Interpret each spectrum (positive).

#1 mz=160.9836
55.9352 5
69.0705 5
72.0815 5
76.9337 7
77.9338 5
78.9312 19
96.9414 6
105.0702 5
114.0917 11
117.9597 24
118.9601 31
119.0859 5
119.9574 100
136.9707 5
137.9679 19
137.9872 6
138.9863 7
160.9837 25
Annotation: Likely inorganic or metal-containing ion. Confidence 0.80. Observed at 7.5 min.

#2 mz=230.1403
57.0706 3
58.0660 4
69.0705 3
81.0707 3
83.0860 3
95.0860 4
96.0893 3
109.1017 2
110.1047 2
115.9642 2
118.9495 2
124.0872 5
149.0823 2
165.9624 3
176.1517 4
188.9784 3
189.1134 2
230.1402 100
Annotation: Best ion formula, uncertain: C12H16N5+. The call may need more than this one scan. Confidence 0.66. Observed at 7.3 min.
Annotated peaks: 230.1402 = precursor; 189.1134 = C10H13N4+ (loss of C2H3N); 149.0823 = C7H9N4+ (loss of C5H7N); 124.0872 = C6H10N3+ (loss of C6H6N2); 109.1017 = C8H13+ (loss of C4H3N5); 95.0860 = C7H11+ (loss of C5H5N5); 83.0860 = C6H11+ (loss of C6H5N5); 81.0707 = C6H9+ (loss of C6H7N5); 69.0705 = C5H9+ (loss of C7H7N5); 58.0660 = C3H8N+ (loss of C9H8N4); 57.0706 = C4H9+ (loss of C8H7N5)

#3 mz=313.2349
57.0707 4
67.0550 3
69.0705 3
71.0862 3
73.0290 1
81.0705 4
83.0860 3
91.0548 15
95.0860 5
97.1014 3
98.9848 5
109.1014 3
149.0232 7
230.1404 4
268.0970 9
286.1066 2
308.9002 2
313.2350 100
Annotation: Fragments with one fitting formula: 109.1014 C8H13+, 97.1014 C7H13+, 95.0860 C7H11+, 91.0548 C7H7+, 83.0860 C6H11+, 81.0705 C6H9+, 73.0290 C3H5O2+, 71.0862 C5H11+, 69.0705 C5H9+, 67.0550 C5H7+, 57.0707 C4H9+. Observed at 6.8 min.

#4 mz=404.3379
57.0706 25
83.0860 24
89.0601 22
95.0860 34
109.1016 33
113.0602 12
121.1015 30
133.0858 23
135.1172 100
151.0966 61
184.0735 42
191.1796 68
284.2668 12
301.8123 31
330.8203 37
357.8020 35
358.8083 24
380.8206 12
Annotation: Fragments with one fitting formula: 135.1172 C10H15+, 121.1015 C9H13+, 113.0602 C6H9O2+, 109.1016 C8H13+, 95.0860 C7H11+, 89.0601 C4H9O2+, 83.0860 C6H11+, 57.0706 C4H9+. Ranked ion formulas (unconfirmed): C22H46NO5+ (score 0.45, explains 67%). Observed at 6.2 min.

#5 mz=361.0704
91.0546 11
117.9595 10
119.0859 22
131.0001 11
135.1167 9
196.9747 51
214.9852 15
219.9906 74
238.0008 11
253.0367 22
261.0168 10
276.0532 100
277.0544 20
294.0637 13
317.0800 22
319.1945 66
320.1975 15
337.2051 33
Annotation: Fragments with one fitting formula: 135.1167 C10H15+, 119.0859 C9H11+, 91.0546 C7H7+. Observed at 7.2 min.

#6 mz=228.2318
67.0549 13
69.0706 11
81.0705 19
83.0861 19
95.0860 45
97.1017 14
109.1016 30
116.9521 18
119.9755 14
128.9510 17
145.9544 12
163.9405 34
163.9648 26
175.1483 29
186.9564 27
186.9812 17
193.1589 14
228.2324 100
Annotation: Best ion formula, uncertain: C14H30NO+. Observed at 7.3 min.

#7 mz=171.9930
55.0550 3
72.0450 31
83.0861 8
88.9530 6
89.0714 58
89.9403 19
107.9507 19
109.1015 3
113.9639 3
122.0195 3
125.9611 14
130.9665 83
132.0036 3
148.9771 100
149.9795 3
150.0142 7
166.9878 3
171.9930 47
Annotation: Likely inorganic or metal-containing ion. Confidence 0.80. Observed at 7.0 min.

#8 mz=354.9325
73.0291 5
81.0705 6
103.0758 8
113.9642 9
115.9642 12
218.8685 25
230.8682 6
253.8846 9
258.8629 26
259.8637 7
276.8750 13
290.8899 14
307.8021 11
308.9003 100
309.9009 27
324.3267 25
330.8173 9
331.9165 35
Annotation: Likely inorganic or metal-containing ion. Confidence 0.80. Observed at 6.8 min.

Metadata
Instrument: Q Exactive
Run type: blank
Method: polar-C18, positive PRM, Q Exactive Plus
Title: Massive UTEP BB Pos PRM 04192019
